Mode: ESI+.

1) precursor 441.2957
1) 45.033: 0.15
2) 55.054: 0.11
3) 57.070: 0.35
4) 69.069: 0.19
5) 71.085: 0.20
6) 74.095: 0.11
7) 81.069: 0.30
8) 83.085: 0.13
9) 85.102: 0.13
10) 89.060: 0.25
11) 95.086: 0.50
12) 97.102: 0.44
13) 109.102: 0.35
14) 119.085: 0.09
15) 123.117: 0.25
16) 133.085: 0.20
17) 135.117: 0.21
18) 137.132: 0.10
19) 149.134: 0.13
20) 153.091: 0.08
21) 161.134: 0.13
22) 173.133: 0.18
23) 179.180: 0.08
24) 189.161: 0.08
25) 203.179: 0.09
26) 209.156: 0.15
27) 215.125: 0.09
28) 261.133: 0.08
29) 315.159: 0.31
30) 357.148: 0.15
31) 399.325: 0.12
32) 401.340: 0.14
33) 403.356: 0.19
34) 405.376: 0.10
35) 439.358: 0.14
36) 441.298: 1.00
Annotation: [M+Na]+ of C26H42O4; a weak lead is Diisononyl phthalate, CC(C)CCCCCCOC(=O)c1ccccc1C(=O)OCCCCCCC(C)C or something close to it. Likely class: Benzene and substituted derivatives. Another ion of the same compound would help confirm this. Estimated probability 0.52. tR 11.0 min.
Fragment ions: 441.298 = C26H42NaO4+ (precursor) | 315.159 = C17H24NaO4+ loss of C9H18 | 215.125 = C9H20NaO4+ | 203.179 = C15H23+ | 179.180 = C13H23+ | 173.133 = C13H17+ | 153.091 = C9H13O2+ | 149.134 = C11H17+ | 137.132 = C10H17+ | 135.117 = C10H15+ | 123.117 = C9H15+ | 119.085 = C9H11+ | 109.102 = C8H13+ | 97.102 = C7H13+ | 95.086 = C7H11+ | 85.102 = C6H13+ | 83.085 = C6H11+ | 81.069 = C6H9+ | 71.085 = C5H11+ | 69.069 = C5H9+ | 57.070 = C4H9+ | 55.054 = C4H7+ | 45.033 = C2H5O+

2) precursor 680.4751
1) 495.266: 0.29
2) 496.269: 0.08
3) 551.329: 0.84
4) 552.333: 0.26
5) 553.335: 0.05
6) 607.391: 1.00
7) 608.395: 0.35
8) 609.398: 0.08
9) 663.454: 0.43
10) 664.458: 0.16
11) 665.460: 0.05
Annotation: Likely Tris(2,4-di-tert-butylphenyl)phosphate, CC(C)(C)c1ccc(OP(=O)(Oc2ccc(C(C)(C)C)cc2C(C)(C)C)Oc2ccc(C(C)(C)C)cc2C(C)(C)C)c(C(C)(C)C)c1 (C42H63O4P, [M+NH4]+). Likely class: Organic phosphoric acids and derivatives. Estimated probability 0.80. tR 11.9 min.
Fragment ions: 663.454 = C42H64O4P+ loss of NH3 | 607.391 = C38H56O4P+ loss of C4H11N | 551.329 = C34H48O4P+ loss of C8H19N | 495.266 = C30H40O4P+ loss of C12H27N
Candidates for C42H63O4P [M+NH4]+, with the chance of each: Tris(2,4-di-tert-butylphenyl)phosphate, CC(C)(C)c1ccc(OP(=O)(Oc2ccc(C(C)(C)C)cc2C(C)(C)C)Oc2ccc(C(C)(C)C)cc2C(C)(C)C)c(C(C)(C)C)c1, p=0.80 | something else, p=0.20

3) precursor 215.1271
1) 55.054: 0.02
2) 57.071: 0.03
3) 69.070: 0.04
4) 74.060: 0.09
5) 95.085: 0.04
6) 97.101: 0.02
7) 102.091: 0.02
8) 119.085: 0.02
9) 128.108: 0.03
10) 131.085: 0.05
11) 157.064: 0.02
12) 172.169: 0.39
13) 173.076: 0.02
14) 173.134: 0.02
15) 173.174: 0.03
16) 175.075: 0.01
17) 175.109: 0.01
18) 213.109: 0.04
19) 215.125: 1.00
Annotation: By mass alone: 95.085 C7H11+, 69.070 C5H9+, 57.071 C4H9+, 55.054 C4H7+. Formula: undetermined. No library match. tR 11.4 min.

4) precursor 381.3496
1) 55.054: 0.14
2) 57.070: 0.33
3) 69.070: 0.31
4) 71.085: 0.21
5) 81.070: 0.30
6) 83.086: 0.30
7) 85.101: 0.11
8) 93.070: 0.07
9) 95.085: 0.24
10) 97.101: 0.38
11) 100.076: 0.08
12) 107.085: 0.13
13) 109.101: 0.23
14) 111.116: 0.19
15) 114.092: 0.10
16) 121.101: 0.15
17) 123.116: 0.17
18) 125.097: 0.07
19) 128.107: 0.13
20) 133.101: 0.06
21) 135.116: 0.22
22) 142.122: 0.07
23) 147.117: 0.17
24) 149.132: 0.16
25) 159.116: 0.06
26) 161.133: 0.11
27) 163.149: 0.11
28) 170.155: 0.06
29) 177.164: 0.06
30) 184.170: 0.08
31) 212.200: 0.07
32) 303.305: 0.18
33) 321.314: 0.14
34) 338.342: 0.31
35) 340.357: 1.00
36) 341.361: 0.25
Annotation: Neutral losses: C6H6 to 303.305. By mass alone: 170.155 C10H20NO+, 163.149 C12H19+, 161.133 C12H17+, 149.132 C11H17+, 147.117 C11H15+, 133.101 C10H13+, 121.101 C9H13+, 114.092 C6H12NO+, 111.116 C8H15+, 109.101 C8H13+, 107.085 C8H11+, 97.101 C7H13+, 95.085 C7H11+, 93.070 C7H9+, 85.101 C6H13+, 83.086 C6H11+, 81.070 C6H9+, 71.085 C5H11+, 69.070 C5H9+, 57.070 C4H9+, 55.054 C4H7+. Formula: undetermined. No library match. tR 11.2 min.

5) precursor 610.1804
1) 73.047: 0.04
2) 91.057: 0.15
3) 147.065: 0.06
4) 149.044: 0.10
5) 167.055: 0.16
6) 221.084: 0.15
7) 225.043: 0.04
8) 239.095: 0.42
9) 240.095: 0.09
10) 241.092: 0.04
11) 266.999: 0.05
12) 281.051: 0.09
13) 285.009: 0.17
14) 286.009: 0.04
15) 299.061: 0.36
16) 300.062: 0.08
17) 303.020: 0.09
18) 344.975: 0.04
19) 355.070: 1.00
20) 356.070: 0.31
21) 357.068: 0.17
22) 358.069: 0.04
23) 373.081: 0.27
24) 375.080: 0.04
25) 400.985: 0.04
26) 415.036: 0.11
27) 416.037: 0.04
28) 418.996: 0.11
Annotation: Reads as siloxane background ion. Estimated probability 0.95. tR 11.6 min.

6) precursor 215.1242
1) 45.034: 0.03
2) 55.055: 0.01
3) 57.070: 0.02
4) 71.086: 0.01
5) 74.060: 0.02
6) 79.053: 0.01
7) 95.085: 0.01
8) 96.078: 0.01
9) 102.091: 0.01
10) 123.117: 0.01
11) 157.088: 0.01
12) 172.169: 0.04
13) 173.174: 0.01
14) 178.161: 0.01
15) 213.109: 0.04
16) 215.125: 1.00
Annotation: By mass alone: 71.086 C5H11+, 57.070 C4H9+, 45.034 C2H5O+. Formula: undetermined. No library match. tR 12.5 min.

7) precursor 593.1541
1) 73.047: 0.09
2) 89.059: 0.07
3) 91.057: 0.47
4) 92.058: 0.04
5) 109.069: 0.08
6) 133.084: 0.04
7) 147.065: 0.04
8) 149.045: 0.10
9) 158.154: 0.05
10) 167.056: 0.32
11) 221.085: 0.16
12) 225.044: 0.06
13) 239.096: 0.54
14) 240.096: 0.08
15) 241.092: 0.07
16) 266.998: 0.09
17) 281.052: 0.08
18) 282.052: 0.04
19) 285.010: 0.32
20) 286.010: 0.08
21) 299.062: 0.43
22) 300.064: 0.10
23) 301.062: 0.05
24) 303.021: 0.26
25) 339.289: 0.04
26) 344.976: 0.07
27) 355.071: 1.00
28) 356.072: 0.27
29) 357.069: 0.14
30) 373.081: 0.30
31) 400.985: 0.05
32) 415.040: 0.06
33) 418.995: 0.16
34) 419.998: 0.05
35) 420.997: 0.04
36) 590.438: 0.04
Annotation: Reads as siloxane background ion. Estimated probability 0.95. tR 11.6 min.

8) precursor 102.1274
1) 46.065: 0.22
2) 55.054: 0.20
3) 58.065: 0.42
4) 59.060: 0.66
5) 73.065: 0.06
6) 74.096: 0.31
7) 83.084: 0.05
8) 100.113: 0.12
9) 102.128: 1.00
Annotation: The ion is C6H16N+. Likely class: Organonitrogen compounds. Possibly formed in the source. Estimated probability 1.00. tR 12.4 min.
Fragment ions: 102.128 = C6H16N+ (precursor) | 74.096 = C4H12N+ loss of C2H4 | 58.065 = C3H8N+ loss of C3H8 | 55.054 = C4H7+ loss of C2H9N | 46.065 = C2H8N+ loss of C4H8

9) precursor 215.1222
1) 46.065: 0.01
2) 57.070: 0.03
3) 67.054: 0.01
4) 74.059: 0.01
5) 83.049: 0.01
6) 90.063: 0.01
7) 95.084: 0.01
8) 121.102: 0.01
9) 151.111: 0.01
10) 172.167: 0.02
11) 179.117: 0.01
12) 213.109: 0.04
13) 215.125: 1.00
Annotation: By mass alone: 121.102 C9H13+, 74.059 C3H8NO+, 57.070 C4H9+, 46.065 C2H8N+. Formula: undetermined. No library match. tR 12.1 min.

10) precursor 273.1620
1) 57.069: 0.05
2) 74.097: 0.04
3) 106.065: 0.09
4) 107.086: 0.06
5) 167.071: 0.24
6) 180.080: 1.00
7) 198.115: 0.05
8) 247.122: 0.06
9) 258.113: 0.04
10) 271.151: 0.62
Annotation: By mass alone: 107.086 C8H11+, 57.069 C4H9+. Formula: undetermined. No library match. tR 12.9 min.

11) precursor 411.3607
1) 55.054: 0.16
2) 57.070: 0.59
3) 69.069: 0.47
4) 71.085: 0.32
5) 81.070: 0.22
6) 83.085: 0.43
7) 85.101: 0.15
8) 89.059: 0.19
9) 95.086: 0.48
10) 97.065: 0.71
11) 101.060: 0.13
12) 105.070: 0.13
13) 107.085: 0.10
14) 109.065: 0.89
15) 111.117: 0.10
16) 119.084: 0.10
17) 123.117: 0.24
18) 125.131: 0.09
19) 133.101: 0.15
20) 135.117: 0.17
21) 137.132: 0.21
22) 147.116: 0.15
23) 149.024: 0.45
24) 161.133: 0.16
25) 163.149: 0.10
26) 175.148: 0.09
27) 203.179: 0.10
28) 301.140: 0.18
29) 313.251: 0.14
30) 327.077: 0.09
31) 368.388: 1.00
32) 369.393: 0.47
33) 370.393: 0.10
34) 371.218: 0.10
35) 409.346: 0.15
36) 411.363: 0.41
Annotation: Best ion formula, uncertain: C29H47O+. Estimated probability 0.60. tR 11.4 min.
Fragment ions: 411.363 = C29H47O+ (precursor) | 313.251 = C22H33O+ loss of C7H14 | 203.179 = C15H23+ | 175.148 = C13H19+ | 163.149 = C12H19+ | 161.133 = C12H17+ | 147.116 = C11H15+ | 137.132 = C10H17+ | 135.117 = C10H15+ | 133.101 = C10H13+ | 123.117 = C9H15+ | 111.117 = C8H15+ | 109.065 = C7H9O+ | 107.085 = C8H11+ | 105.070 = C8H9+ | 97.065 = C6H9O+ | 95.086 = C7H11+ | 85.101 = C6H13+ | 83.085 = C6H11+ | 81.070 = C6H9+ | 71.085 = C5H11+ | 69.069 = C5H9+ | 57.070 = C4H9+ | 55.054 = C4H7+
Candidates for C29H46O [M+H]+, with the chance of each: Stigmasta-4,22-dien-3-one, CCC(C=CC(C)C1CCC2C3CCC4=CC(=O)CCC4(C)C3CCC12C)C(C)C, p=0.10 | something else, p=0.90

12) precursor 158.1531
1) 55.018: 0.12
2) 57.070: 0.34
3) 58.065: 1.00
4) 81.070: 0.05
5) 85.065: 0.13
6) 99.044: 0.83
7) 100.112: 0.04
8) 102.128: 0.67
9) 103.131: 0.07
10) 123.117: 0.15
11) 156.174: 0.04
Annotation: Tentatively 2,2,6,6-Tetramethyl-4-piperidinol, CC1(C)CC(O)CC(C)(C)N1 (C9H19NO, [M+H]+). A better scan would help confirm this. Estimated probability 0.61. tR 12.6 min.
Fragment ions: 123.117 = C9H15+ loss of H2O + NH3 | 102.128 = C6H16N+ loss of C3H4O | 85.065 = C5H9O+ loss of C4H11N | 81.070 = C6H9+ loss of C3H11NO | 58.065 = C3H8N+ loss of C6H12O | 57.070 = C4H9+ loss of C5H11NO | 55.018 = C3H3O+ loss of C6H17N
Candidates for C9H19NO [M+H]+, with the chance of each: 2,2,6,6-Tetramethyl-4-piperidinol, CC1(C)CC(O)CC(C)(C)N1, p=0.61 | something else, p=0.39

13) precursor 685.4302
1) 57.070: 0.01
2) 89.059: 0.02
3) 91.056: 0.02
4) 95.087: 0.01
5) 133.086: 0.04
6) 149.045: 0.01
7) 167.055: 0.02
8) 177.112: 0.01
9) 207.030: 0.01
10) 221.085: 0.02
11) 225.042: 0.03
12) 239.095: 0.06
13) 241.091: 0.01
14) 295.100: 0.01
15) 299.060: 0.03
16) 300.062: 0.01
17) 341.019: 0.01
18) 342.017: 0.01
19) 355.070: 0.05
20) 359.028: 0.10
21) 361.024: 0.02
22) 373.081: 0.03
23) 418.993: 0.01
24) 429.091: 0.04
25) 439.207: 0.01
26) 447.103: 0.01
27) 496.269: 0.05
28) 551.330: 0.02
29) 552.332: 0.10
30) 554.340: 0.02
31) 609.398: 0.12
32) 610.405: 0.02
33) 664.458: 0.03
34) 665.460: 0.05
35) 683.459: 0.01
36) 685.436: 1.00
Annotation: Best ion formula, uncertain: C42H63NaO4P+. Another ion of the same compound would help confirm this. tR 11.9 min.

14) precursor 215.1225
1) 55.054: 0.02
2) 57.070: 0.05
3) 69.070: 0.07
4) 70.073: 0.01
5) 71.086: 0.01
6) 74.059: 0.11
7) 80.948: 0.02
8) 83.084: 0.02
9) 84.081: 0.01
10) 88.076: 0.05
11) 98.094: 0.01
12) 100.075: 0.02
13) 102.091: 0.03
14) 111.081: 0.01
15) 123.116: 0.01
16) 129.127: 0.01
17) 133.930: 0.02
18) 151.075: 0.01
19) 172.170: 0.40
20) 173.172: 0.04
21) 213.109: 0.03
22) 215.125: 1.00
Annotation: By mass alone: 88.076 C4H10NO+, 74.059 C3H8NO+, 69.070 C5H9+, 57.070 C4H9+, 55.054 C4H7+. Formula: undetermined. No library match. tR 11.2 min.

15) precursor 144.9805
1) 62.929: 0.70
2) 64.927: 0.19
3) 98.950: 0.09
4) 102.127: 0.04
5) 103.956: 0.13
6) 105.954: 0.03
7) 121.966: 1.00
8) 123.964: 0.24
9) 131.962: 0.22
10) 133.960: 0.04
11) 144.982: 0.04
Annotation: Reads as inorganic or metal-containing ion. Estimated probability 0.80. tR 11.7 min.

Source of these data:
Source: Taonia atomaria
Acquired on: LCMS-qTOF
Preparation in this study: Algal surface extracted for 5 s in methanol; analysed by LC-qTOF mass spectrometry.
Extract: methanol, 5 s surface dip
Material: algal surface extract
Study: Taonia atomaria EMPREINTES project
Keywords: Seaweed Surface Metabolomics
